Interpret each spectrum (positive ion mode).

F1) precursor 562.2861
544.1560 / 3.5; 221.1535 / 54.2 <C14H21O2+>; 203.1425 / 5.2 <C14H19O+>; 185.1325 / 3.4; 163.0600 / 18.0 <C6H11O5+>
161.0960 / 6.2 <C11H13O+>; 159.1167 / 3.6; 157.1015 / 4.1 <C12H13+>; 155.1066 / 100.0 <C9H15O2+>; 147.0803 / 6.5 <C10H11O+>
145.1015 / 4.4 <C11H13+>; 145.0495 / 42.3 <C6H9O4+>; 143.0855 / 5.0 <C11H11+>; 137.0961 / 80.1 <C9H13O+>; 133.1014 / 8.2 <C10H13+>
127.0390 / 20.3 <C6H7O3+>; 125.0960 / 6.3 <C8H13O+>; 121.0652 / 8.4 <C8H9O+>; 119.0858 / 36.9 <C9H11+>; 111.0807 / 20.4 <C7H11O+>
109.1015 / 19.3 <C8H13+>; 107.0858 / 4.3 <C8H11+>; 105.0703 / 6.0 <C8H9+>; 99.0443 / 3.6; 97.0653 / 3.7
97.0289 / 10.2 <C5H5O2+>; 95.0859 / 30.2 <C7H11+>; 95.0495 / 5.7 <C6H7O+>; 93.0704 / 12.2 <C7H9+>; 93.0339 / 5.6 <C6H5O+>
91.0546 / 7.5 <C7H7+>; 85.0654 / 4.2 <C5H9O+>; 85.0290 / 38.6 <C4H5O2+>; 83.0495 / 7.2 <C5H7O+>; 81.0705 / 6.2 <C6H9+>
79.0548 / 3.9
Assignment: Ion formula probably C26H44NO12+. Confidence 0.83. tR 304 s.

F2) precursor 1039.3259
1039.3240 / 53.0 <C45H60NaO26+ precursor>; 877.2747 / 3.3; 847.2475 / 10.9; 715.2174 / 4.2; 685.1953 / 3.8
523.1424 / 80.3; 399.9543 / 2.0; 347.0944 / 100.0 <C12H20NaO10+>; 343.0809 / 2.2; 215.0680 / 2.5
203.0529 / 5.1 <C6H12NaO6+>; 193.0859 / 15.6 <C11H13O3+>; 185.0416 / 10.5 <C6H10NaO5+>; 177.0545 / 14.4 <C10H9O3+>; 161.0597 / 18.3 <C10H9O2+>
133.0646 / 3.4
Assignment: [M+Na]+ of C45H60O26; a weak lead is COc1cc(C=CC(=O)CC(=O)C=Cc2ccc(OC3OC(CO)C(OC4OC(CO)C(O)C(O)C4O)C(O)C3O)c(OC)c2)ccc1OC1OC(CO)C(OC2OC(CO)C(O)C(O)C2O)C(O)C1O or something close to it. Confidence 0.51. tR 280 s.

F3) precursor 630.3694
488.0115 / 2.3; 397.2591 / 8.0; 379.2496 / 9.1; 361.2364 / 5.8; 289.2372 / 29.6 <C16H33O4+>
271.2265 / 97.9 <C16H31O3+>; 253.2160 / 100.0 <C16H29O2+>; 235.2055 / 62.1 <C16H27O+>; 217.1947 / 33.3 <C16H25+>; 197.1540 / 3.0
193.1950 / 3.3; 183.1380 / 2.8; 179.1431 / 5.3 <C12H19O+>; 171.1375 / 2.4; 165.1275 / 3.8
161.1331 / 3.1; 157.1229 / 3.1; 153.1276 / 3.9; 151.1483 / 2.6; 151.1111 / 3.0
147.1170 / 2.3; 145.0498 / 6.7 <C6H9O4+>; 139.1111 / 4.5 <C9H15O+>; 137.1327 / 3.6; 135.1166 / 6.3 <C10H15+>
127.0391 / 7.0 <C6H7O3+>; 125.1326 / 6.3 <C9H17+>; 121.1012 / 5.8 <C9H13+>; 111.1171 / 11.8 <C8H15+>; 109.1017 / 2.7
97.1016 / 17.0 <C7H13+>; 95.0856 / 4.3 <C7H11+>; 85.0288 / 6.4 <C4H5O2+>; 83.0860 / 8.0 <C6H11+>; 81.0704 / 3.2
69.0707 / 3.7
Assignment: [M+NH4]+ of C28H52O14; a weak lead is O=C(O)CCCCCCCCCCCCCC(O)COC1OC(CO)C(OC2OC(CO)C(O)C(O)C2O)C(O)C1O or something close to it. Confidence 0.51. tR 299 s.

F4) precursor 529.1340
529.1325 / 18.8 <C26H25O12+ precursor>; 475.1015 / 12.7 <C26H19O9+ (loss of 3 H2O)>; 465.1160 / 8.7 <C25H21O9+ (loss of CH2O2 + H2O)>; 433.0929 / 4.7 <C24H17O8+ (loss of C2H8O4)>; 419.1117 / 6.4 <C24H19O7+>
381.0960 / 4.7 <C21H17O7+>; 375.0714 / 5.7 <C18H15O9+>; 367.1019 / 42.7 <C17H19O9+>; 353.1016 / 5.1 <C20H17O6+>; 349.0917 / 11.1 <C17H17O8+>
339.0823 / 67.9; 337.0711 / 12.7 <C19H13O6+>; 321.0989 / 11.4; 313.0697 / 7.8 <C17H13O6+>; 309.0755 / 32.5 <C18H13O5+>
305.1019 / 29.2 <C16H17O6+>; 303.0864 / 37.6 <C16H15O6+>; 295.0595 / 4.8 <C17H11O5+>; 289.0710 / 8.6 <C15H13O6+>; 283.0960 / 5.4 <C17H15O4+>
279.0854 / 12.4 <C14H15O6+>; 275.0922 / 6.7 <C15H15O5+>; 261.0752 / 15.3 <C14H13O5+>; 259.0966 / 5.2 <C15H15O4+>; 237.0763 / 10.8 <C12H13O5+>
221.0809 / 6.4 <C12H13O4+>; 219.0651 / 6.3 <C12H11O4+>; 207.0650 / 36.1 <C11H11O4+>; 199.0389 / 5.7 <C12H7O3+>; 195.0650 / 22.3 <C10H11O4+>
193.0855 / 15.2 <C11H13O3+>; 181.0493 / 6.2 <C9H9O4+>; 173.0234 / 8.4; 167.0703 / 100.0 <C9H11O3+>; 163.0389 / 32.4 <C9H7O3+>
161.0594 / 7.4 <C10H9O2+>
Assignment: Ion C26H25O12+, likely [M+H]+ of C26H24O12; structure open. Confidence 0.85. tR 292 s.

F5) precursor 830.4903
649.3939 / 11.8 <C36H57O10+>; 631.3817 / 24.5; 487.3422 / 16.1 <C30H47O5+>; 469.3311 / 79.7 <C30H45O4+>; 451.3208 / 100.0 <C30H43O3+>
433.3091 / 31.8 <C30H41O2+>; 425.3412 / 9.4 <C29H45O2+>; 423.3250 / 16.7 <C29H43O2+>; 407.3313 / 26.7 <C29H43O+>; 405.3147 / 50.9 <C29H41O+>
396.0368 / 5.3; 389.3200 / 8.4 <C29H41+>; 387.3046 / 14.4 <C29H39+>; 245.1538 / 14.1 <C16H21O2+>; 233.1898 / 5.9 <C16H25O+>
217.1580 / 6.7 <C15H21O+>; 215.1803 / 6.6 <C16H23+>; 213.1629 / 9.5 <C16H21+>; 207.1754 / 11.5 <C14H23O+>; 205.1586 / 33.9 <C14H21O+>
203.1797 / 10.4 <C15H23+>; 201.1636 / 44.6 <C15H21+>; 199.1485 / 20.1 <C15H19+>; 191.1792 / 5.7 <C14H23+>; 189.1634 / 15.5 <C14H21+>
187.1478 / 41.7 <C14H19+>; 185.1323 / 10.9 <C14H17+>; 183.1170 / 6.9 <C14H15+>; 177.1637 / 8.6 <C13H21+>; 173.1321 / 6.5 <C13H17+>
159.1169 / 5.3 <C12H15+>; 133.1006 / 6.1 <C10H13+>; 127.0391 / 5.4 <C6H7O3+>; 119.0853 / 6.1 <C9H11+>; 85.0290 / 8.4 <C4H5O2+>
75.0448 / 5.7 <C3H7O2+>
Assignment: Ion C42H72NO15+, likely [M+NH4]+ of C42H68O15; structure open. Confidence 0.75. tR 305 s.

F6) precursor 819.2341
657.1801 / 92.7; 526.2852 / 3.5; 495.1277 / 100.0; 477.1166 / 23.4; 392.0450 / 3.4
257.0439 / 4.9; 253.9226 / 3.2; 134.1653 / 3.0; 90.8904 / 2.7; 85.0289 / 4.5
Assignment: Precursor loses C6H10O5 to 657.1801, C12H20O10 to 495.1277. tR 302 s.

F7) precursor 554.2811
554.2868 / 9.7 <C24H44NO13+ precursor>; 459.1871 / 15.1 <C21H31O11+ (loss of C3H13NO2)>; 455.1885 / 7.6; 441.1754 / 24.4 <C21H29O10+>; 423.1677 / 11.4
289.1643 / 11.2 <C14H25O6+>; 271.1534 / 17.0 <C14H23O5+>; 253.1434 / 100.0 <C14H21O4+>; 235.1332 / 76.2 <C14H19O3+>; 231.0496 / 25.3 <C9H11O7+>
229.1434 / 14.6 <C12H21O4+>; 217.1221 / 41.7 <C14H17O2+>; 211.1333 / 30.5 <C12H19O3+>; 207.1396 / 8.0; 193.1225 / 22.0 <C12H17O2+>
157.0863 / 8.0 <C8H13O3+>; 143.0704 / 13.5 <C7H11O3+>; 139.0753 / 8.6 <C8H11O2+>; 121.0649 / 7.7 <C8H9O+>; 102.0853 / 6.0
93.9734 / 6.0; 84.9179 / 6.2; 75.9269 / 5.8; 52.0075 / 6.6
Assignment: Ion formula probably C24H44NO13+. This ion alone may not settle the call. Confidence 0.56. tR 307 s.

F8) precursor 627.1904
627.1891 / 100.0 <C26H36NaO16+ precursor>; 577.5012 / 2.7; 465.1365 / 20.5 <C20H26NaO11+>; 433.0939 / 11.0 <C15H22NaO13+>; 421.1470 / 8.7 <C19H26NaO9+>
378.8071 / 2.2; 339.9125 / 2.2; 289.0523 / 6.4 <C9H14NaO9+>; 216.0751 / 5.5 <C11H13NaO3+•>; 78.0056 / 2.3
75.0441 / 2.0 <C3H7O2+>
Assignment: Ion formula probably C26H36NaO16+. Confidence 0.86. tR 298 s.

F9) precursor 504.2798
486.3293 / 3.0; 468.3174 / 3.5; 456.3185 / 100.0; 455.3145 / 3.6; 450.3075 / 4.1
440.3245 / 2.4; 422.3127 / 3.8; 404.3031 / 2.3; 211.1690 / 79.8 <C13H23O2+>; 204.1462 / 3.2
203.1430 / 3.3; 193.1586 / 15.3 <C13H21O+>; 188.1509 / 2.3; 187.1482 / 2.8; 175.1479 / 8.4 <C13H19+>
135.1168 / 11.1 <C10H15+>; 119.0857 / 5.4 <C9H11+>; 109.1014 / 5.7 <C8H13+>; 95.0860 / 2.6
Assignment: Ion formula probably C24H42NO10+. Confidence 0.80. tR 312 s.

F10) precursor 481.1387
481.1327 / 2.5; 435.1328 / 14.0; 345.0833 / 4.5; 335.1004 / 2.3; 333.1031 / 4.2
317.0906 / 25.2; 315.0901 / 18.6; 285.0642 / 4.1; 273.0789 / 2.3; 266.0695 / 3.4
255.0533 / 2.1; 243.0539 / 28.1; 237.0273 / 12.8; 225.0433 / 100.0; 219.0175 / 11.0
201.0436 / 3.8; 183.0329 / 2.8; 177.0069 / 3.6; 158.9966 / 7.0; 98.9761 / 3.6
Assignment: Likely siloxane background ion. Confidence 0.95. tR 301 s.

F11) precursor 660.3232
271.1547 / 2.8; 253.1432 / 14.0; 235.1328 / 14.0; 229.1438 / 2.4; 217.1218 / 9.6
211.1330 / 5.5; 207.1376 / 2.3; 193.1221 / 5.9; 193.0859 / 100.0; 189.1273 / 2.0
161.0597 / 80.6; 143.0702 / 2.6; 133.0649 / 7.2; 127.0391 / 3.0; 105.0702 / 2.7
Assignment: Candidate ion formulas, none certain: C31H50NO14+ 0.66. Top candidate: [M+NH4]+ of C31H46O14. Assuming C31H50NO14+: assigned ions: 253.1432 C14H21O4+, 235.1328 C14H19O3+, 217.1218 C14H17O2+, 211.1330 C12H19O3+, 193.1221 C12H17O2+, 193.0859 C11H13O3+, 161.0597 C10H9O2+, 133.0649 C9H9O+. tR 298 s.

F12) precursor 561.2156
561.2153 / 100.0 <C23H38NaO14+ precursor>; 543.2039 / 1.3; 529.1893 / 19.2 <C22H34NaO13+ (loss of CH4O)>; 511.1821 / 0.9; 501.1922 / 5.6 <C21H34NaO12+ (loss of C2H4O2)>
499.2162 / 3.0 <C22H36NaO11+ (loss of CH2O3)>; 497.1635 / 9.2; 469.1673 / 3.0 <C20H30NaO11+ (loss of C3H8O3)>; 467.1891 / 2.0; 439.1939 / 0.9
435.1632 / 0.9; 413.1780 / 37.6 <C18H30NaO9+>; 353.1567 / 6.3 <C16H26NaO7+>; 351.1773 / 3.0 <C17H28NaO6+>; 311.1463 / 13.7 <C14H24NaO6+>
251.1247 / 1.5 <C12H20NaO4+>; 249.1462 / 1.4; 171.0260 / 0.8; 111.0054 / 1.8 <C3H4NaO3+>; 85.0289 / 1.0
Assignment: Ion formula probably C23H38NaO14+. Confidence 0.57. tR 309 s.

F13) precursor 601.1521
601.1524 / 100.0 <C27H30NaO14+ precursor>; 549.1365 / 2.5; 502.5385 / 2.5; 455.0908 / 4.0; 439.2253 / 3.9
331.0992 / 26.7 <C12H20NaO9+>; 293.1863 / 9.8 <C19H26NaO+>; 293.0423 / 13.9 <C15H10NaO5+>; 249.7567 / 1.9; 191.1421 / 4.2 <C13H19O+>
147.0441 / 2.8 <C9H7O2+>; 133.1010 / 4.7 <C10H13+>; 107.0182 / 2.0; 77.0562 / 1.8; 54.0165 / 1.7
Assignment: [M+Na]+ of C27H30O14; probably Rhoifolin, CC1OC(OC2C(Oc3cc(O)c4c(=O)cc(-c5ccc(O)cc5)oc4c3)OC(CO)C(O)C2O)C(O)C(O)C1O or a near isomer. Confidence 0.75. tR 281 s.
Chance of each structure for C27H30O14 [M+Na]+: Rhoifolin, CC1OC(OC2C(Oc3cc(O)c4c(=O)cc(-c5ccc(O)cc5)oc4c3)OC(CO)C(O)C2O)C(O)C(O)C1O, p=6% | Isorhoifolin, CC1OC(OCC2OC(Oc3cc(O)c4c(=O)cc(-c5ccc(O)cc5)oc4c3)C(O)C(O)C2O)C(O)C(O)C1O, p=6% | not listed, p=88%

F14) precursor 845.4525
521.3474 / 13.3 <C30H49O7+>; 503.3364 / 55.9 <C30H47O6+>; 485.3262 / 100.0 <C30H45O5+>; 467.3148 / 13.3 <C30H43O4+>; 455.3154 / 77.7 <C29H43O4+>
449.3063 / 8.6 <C30H41O3+>; 439.3206 / 3.5; 437.3037 / 2.4; 431.2929 / 2.2; 423.3269 / 7.2 <C29H43O2+>
421.3105 / 8.8 <C29H41O2+>; 405.3144 / 3.2; 403.3000 / 4.0 <C29H39O+>; 247.1681 / 2.8; 233.1534 / 2.8
217.1590 / 5.4 <C15H21O+>; 213.1646 / 2.7; 205.1587 / 2.6; 203.1431 / 13.3 <C14H19O+>; 201.1639 / 5.2 <C15H21+>
199.1479 / 3.9; 189.1635 / 2.3; 189.1272 / 2.0; 187.1481 / 11.2 <C14H19+>; 175.1486 / 2.3
173.1325 / 2.2; 149.1317 / 2.3; 145.0495 / 5.2 <C6H9O4+>; 127.0393 / 4.7 <C6H7O3+>; 121.1015 / 2.0
119.0859 / 2.9; 97.0287 / 3.1; 95.0860 / 2.7; 85.0290 / 7.8 <C4H5O2+>
Assignment: [M+H]+ of C42H68O17; a weak lead is CC1(C)CCC2(C(=O)O)C(O)CC3(C)C(=CCC4C5(C)CC(O)C(OC6OC(CO)C(O)C(O)C6OC6OC(CO)C(O)C(O)C6O)C(CO)(CO)C5CCC43C)C2C1 or something close to it. Class: Prenol lipids. Confidence 0.52. tR 291 s.
Chance of each structure for C42H68O17 [M+H]+: Platycoside K, CC1(C)CCC2(C(=O)O)C(O)CC3(C)C(=CCC4C5(C)CC(O)C(OC6OC(CO)C(O)C(OC7OC(CO)C(O)C(O)C7O)C6O)C(CO)(CO)C5CCC43C)C2C1, p=24% | CC1(C)CCC2(C(=O)O)C(O)CC3(C)C(=CCC4C5(C)CC(O)C(OC6OC(CO)C(O)C(O)C6OC6OC(CO)C(O)C(O)C6O)C(CO)(CO)C5CCC43C)C2C1, p=7% | not listed, p=69%

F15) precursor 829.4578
631.3849 / 22.2 <C36H55O9+>; 487.3422 / 9.8 <C30H47O5+>; 469.3311 / 55.1 <C30H45O4+>; 451.3202 / 100.0 <C30H43O3+>; 439.3206 / 12.2 <C29H43O3+>
433.3096 / 35.8 <C30H41O2+>; 425.3426 / 17.3 <C29H45O2+>; 423.3252 / 23.0 <C29H43O2+>; 407.3315 / 20.9 <C29H43O+>; 405.3152 / 52.5 <C29H41O+>
389.3206 / 12.4 <C29H41+>; 387.3036 / 11.7 <C29H39+>; 263.1644 / 6.8 <C16H23O3+>; 245.1543 / 12.7 <C16H21O2+>; 223.1688 / 6.8 <C14H23O2+>
217.1581 / 8.7 <C15H21O+>; 215.1797 / 12.7 <C16H23+>; 213.1634 / 7.3 <C16H21+>; 207.1745 / 13.4 <C14H23O+>; 205.1589 / 37.5 <C14H21O+>
203.1802 / 6.8 <C15H23+>; 203.1427 / 9.6 <C14H19O+>; 201.1636 / 48.3 <C15H21+>; 199.1480 / 22.5 <C15H19+>; 189.1636 / 21.1 <C14H21+>
187.1476 / 37.9 <C14H19+>; 185.1325 / 16.6 <C14H17+>; 183.1169 / 16.2 <C14H15+>; 177.1637 / 12.7 <C13H21+>; 175.1481 / 7.7 <C13H19+>
163.1486 / 7.3 <C12H19+>; 161.1320 / 7.1 <C12H17+>; 159.1172 / 9.5 <C12H15+>; 133.1011 / 7.4 <C10H13+>; 119.0857 / 8.5 <C9H11+>
85.0289 / 11.1 <C4H5O2+>
Assignment: [M+H]+ of C42H68O16; a weak lead is CC1(C)CCC2(C(=O)OC3OC(CO)C(O)C(O)C3O)CCC3(C)C(=CCC4C5(C)CC(O)C(OC6OC(CO)C(O)C(O)C6O)C(C)(CO)C5CCC43C)C2C1O or something close to it. Confidence 0.52. tR 283 s.

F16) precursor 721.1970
529.1342 / 27.5 <C26H25O12+>; 511.1316 / 3.7; 475.1031 / 11.3; 465.1189 / 9.5 <C25H21O9+>; 433.0894 / 4.0
419.1113 / 4.8 <C24H19O7+>; 381.0966 / 5.8 <C21H17O7+>; 375.0714 / 8.8 <C18H15O9+>; 367.1021 / 53.5 <C17H19O9+>; 350.0992 / 4.0
349.0911 / 13.5 <C17H17O8+>; 339.0807 / 46.7; 321.0987 / 8.7; 317.0648 / 3.9; 313.0701 / 7.0 <C17H13O6+>
305.1017 / 25.0 <C16H17O6+>; 303.0865 / 33.1 <C16H15O6+>; 289.0702 / 10.6 <C15H13O6+>; 285.0767 / 3.5; 279.0854 / 9.0 <C14H15O6+>
275.0918 / 7.4 <C15H15O5+>; 271.0594 / 4.5 <C15H11O5+>; 261.0745 / 12.2 <C14H13O5+>; 259.0976 / 4.3 <C15H15O4+>; 237.0762 / 10.8 <C12H13O5+>
221.0813 / 5.3 <C12H13O4+>; 219.0650 / 3.8; 207.0652 / 38.1 <C11H11O4+>; 199.0390 / 5.4 <C12H7O3+>; 195.0652 / 22.4 <C10H11O4+>
193.0862 / 12.6 <C11H13O3+>; 192.0779 / 5.6; 181.0501 / 4.7 <C9H9O4+>; 167.0703 / 100.0 <C9H11O3+>; 163.0391 / 23.2 <C9H7O3+>
161.0592 / 3.7
Assignment: Ion C33H37O18+, likely [M+H]+ of C33H36O18; structure open. Confidence 0.89. tR 292 s.

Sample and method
Sample origin: Platycodon grandiflorus
MS platform: Orbitrap Fusion
Material: flower
Setting: botanical garden, adult live plants
Study: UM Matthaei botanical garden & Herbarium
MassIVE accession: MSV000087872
